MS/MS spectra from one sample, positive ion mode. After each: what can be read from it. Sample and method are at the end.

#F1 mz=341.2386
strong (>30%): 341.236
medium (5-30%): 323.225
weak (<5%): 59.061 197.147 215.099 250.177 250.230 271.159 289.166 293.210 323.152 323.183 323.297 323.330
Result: By mass alone: 59.061 C2H7N2+. Formula candidates: C17H33N4OS+ (score 0.17, explains 52%). Elutes at 3.2 min.

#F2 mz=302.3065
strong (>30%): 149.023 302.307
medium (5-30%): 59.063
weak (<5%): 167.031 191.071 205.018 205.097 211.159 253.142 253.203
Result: Best ion formula, uncertain: C18H40NO2+. This scan alone may not settle the call. Elutes at 3.2 min.

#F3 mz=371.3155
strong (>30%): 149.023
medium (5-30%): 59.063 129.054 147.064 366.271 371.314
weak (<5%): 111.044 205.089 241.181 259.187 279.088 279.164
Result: Composition C22H43O4+; not identified further. This scan alone may not settle the call. Elutes at 3.4 min.

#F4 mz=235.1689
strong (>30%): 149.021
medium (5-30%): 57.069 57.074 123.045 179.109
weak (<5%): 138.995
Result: By mass alone: 123.045 C7H7O2+, 57.069 C4H9+. Elutes at 3.4 min.

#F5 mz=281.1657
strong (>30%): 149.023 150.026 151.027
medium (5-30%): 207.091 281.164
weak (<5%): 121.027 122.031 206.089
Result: Best ion formula, uncertain: C16H23O4+. The selected precursor is its M+2 isotope peak. (p = 0.68). Elutes at 3.4 min.

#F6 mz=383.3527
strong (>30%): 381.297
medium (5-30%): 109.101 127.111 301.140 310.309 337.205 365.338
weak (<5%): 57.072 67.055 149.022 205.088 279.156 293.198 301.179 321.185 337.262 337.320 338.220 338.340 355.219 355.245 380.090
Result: Best ion formula, uncertain: C24H47O3+. This scan alone may not settle the call. Much of the strong signal is not assigned to this ion. Elutes at 3.6 min.

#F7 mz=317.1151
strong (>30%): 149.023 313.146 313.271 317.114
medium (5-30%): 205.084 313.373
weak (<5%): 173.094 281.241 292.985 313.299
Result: Composition C16H22KO4+; not identified further. This scan alone may not settle the call. Elutes at 3.1 min.

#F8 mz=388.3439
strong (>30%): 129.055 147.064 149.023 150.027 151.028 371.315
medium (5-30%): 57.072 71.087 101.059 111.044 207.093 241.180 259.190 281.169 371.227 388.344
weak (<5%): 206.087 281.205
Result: Likely Di(2-ethylhexyl) adipate, CCCCC(CC)COC(=O)CCCCC(=O)OCC(CC)CCCC (C22H42O4, [M+NH4]+). Class: Fatty Acyls. (p = 0.80). Elutes at 3.4 min.
Candidates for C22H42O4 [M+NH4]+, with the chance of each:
- Di(2-ethylhexyl) adipate, CCCCC(CC)COC(=O)CCCCC(=O)OCC(CC)CCCC: 80%
- Dioctyl adipate, CCCCCCCCOC(=O)CCCCC(=O)OCCCCCCCC: 7%
- none of these: 13%

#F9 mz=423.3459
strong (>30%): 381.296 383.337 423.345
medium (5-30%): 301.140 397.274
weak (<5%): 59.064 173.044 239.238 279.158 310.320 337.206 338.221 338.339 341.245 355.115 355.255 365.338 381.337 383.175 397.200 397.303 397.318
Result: Best ion formula, uncertain: C24H48NaO4+. This ion alone may not settle the call. Elutes at 3.6 min.

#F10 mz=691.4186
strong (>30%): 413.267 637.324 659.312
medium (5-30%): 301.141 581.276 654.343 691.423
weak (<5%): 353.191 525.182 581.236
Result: Best ion formula, uncertain: C40H60NaO8+. Much of the strong signal is not assigned to this ion. Elutes at 3.3 min.

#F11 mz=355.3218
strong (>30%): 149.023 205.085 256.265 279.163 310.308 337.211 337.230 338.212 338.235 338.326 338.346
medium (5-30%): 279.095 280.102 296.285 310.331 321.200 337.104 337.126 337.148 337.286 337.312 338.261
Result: Precursor loses H2O to 337.312. Elutes at 3.6 min.

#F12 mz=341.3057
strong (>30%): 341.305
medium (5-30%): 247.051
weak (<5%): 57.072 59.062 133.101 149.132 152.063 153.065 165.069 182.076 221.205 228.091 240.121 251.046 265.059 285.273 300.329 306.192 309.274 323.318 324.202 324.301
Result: By mass alone: 133.101 C10H13+. Elutes at 3.6 min.

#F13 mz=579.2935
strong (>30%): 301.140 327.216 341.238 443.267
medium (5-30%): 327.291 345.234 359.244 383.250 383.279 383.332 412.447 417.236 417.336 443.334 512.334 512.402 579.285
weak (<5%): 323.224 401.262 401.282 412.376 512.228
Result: Best ion formula, uncertain: C32H44NaO8+. This scan alone may not settle the call. Elutes at 3.1 min.

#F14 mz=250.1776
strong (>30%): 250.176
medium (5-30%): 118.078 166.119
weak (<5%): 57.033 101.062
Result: Fragment formulas: 166.119 C8H17NNaO+, 57.033 C3H5O+. Best ion formula, uncertain: C13H25NNaO2+. (p = 0.54). Elutes at 3.2 min.
Candidates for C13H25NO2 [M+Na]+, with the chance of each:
- Cyprodenate, CN(C)CCOC(=O)CCC1CCCCC1: 28%
- none of these: 72%

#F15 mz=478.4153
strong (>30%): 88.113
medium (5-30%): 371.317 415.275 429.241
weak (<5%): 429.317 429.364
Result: By mass alone: 88.113 C5H14N+. Formula candidates: C32H52N3+ (score 0.14, explains 36%). Elutes at 3.4 min.

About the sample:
Source: Mus musculus
Material: retinal tissue
Genotype: Abca1/Abcg1 double knockout, cone specific
Time: 1 year old
Title: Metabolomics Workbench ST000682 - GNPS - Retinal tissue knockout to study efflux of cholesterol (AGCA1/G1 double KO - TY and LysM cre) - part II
